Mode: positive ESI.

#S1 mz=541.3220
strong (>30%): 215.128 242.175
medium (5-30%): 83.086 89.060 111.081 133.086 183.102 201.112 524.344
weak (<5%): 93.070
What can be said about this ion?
Low-mass fragments fit 133.086 C6H13O3+, 111.081 C7H11O+, 89.060 C4H9O2+, 83.086 C6H11+. No confident formula. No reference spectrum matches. It comes off at 442 s.

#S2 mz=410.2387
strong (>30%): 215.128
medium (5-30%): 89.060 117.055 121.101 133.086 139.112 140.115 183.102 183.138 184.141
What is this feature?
Tentative composition C18H36NO9+. This ion alone may not settle the call. Confidence 0.50. It comes off at 495 s.
Assigned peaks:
  215.128: C11H19O4+
  183.138: C11H19O2+
  183.102: C10H15O3+
  139.112: C9H15O+
  133.086: C6H13O3+
  121.101: C9H13+
  117.055: C5H9O3+
  89.060: C4H9O2+

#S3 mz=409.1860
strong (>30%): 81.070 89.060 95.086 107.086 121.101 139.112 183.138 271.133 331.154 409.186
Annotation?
Tentative composition C21H29O8+. Confidence 0.88. It comes off at 502 s.
Assigned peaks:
  409.186: C21H29O8+ precursor
  331.154: C19H23O5+ (C2H6O3 lost)
  271.133: C17H19O3+
  183.138: C11H19O2+
  139.112: C9H15O+
  121.101: C9H13+
  107.086: C8H11+
  95.086: C7H11+
  89.060: C4H9O2+
  81.070: C6H9+

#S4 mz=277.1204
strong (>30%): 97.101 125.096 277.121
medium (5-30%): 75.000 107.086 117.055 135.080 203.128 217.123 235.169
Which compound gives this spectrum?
Low-mass fragments fit 135.080 C9H11O+, 125.096 C8H13O+, 117.055 C5H9O3+, 107.086 C8H11+, 97.101 C7H13+. Candidate ion formulas, none certain: C12H22O5P+ (65% of fragment height). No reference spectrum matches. It comes off at 526 s.

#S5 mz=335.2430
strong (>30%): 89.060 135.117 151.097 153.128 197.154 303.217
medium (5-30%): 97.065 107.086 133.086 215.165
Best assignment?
C17H35O6+; most likely C17H34O6 as [M+H]+. No structure assigned. Confidence 0.99. It comes off at 533 s.
Assigned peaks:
  303.217: C16H31O5+ (CH4O lost)
  215.165: C12H23O3+
  153.128: C10H17O+
  151.097: C6H15O4+
  135.117: C10H15+
  133.086: C6H13O3+
  107.086: C8H11+
  97.065: C6H9O+
  89.060: C4H9O2+

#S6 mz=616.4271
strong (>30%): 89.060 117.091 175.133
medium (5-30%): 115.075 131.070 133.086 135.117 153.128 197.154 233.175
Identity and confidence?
Tentative composition C29H62NO12+. Confidence 0.57. It comes off at 548 s.
Assigned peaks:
  233.175: C12H25O4+
  197.154: C12H21O2+
  175.133: C9H19O3+
  153.128: C10H17O+
  135.117: C10H15+
  133.086: C6H13O3+
  131.070: C6H11O3+
  117.091: C6H13O2+
  115.075: C6H11O2+
  89.060: C4H9O2+

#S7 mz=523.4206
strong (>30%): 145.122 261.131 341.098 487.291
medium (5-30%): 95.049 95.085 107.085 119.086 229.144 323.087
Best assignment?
Low-mass fragments fit 145.122 C8H17O2+, 119.086 C9H11+, 107.085 C8H11+, 95.085 C7H11+, 95.049 C6H7O+. No confident formula. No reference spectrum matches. It comes off at 551 s.

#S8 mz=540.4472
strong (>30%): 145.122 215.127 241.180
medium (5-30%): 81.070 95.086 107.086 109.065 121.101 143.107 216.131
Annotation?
Low-mass fragments fit 145.122 C8H17O2+, 143.107 C8H15O2+, 121.101 C9H13+, 109.065 C7H9O+, 107.086 C8H11+, 95.086 C7H11+, 81.070 C6H9+. No confident formula. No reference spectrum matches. It comes off at 552 s.

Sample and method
Source given for the study: environmental samples
Acquired on: Q Exactive
Study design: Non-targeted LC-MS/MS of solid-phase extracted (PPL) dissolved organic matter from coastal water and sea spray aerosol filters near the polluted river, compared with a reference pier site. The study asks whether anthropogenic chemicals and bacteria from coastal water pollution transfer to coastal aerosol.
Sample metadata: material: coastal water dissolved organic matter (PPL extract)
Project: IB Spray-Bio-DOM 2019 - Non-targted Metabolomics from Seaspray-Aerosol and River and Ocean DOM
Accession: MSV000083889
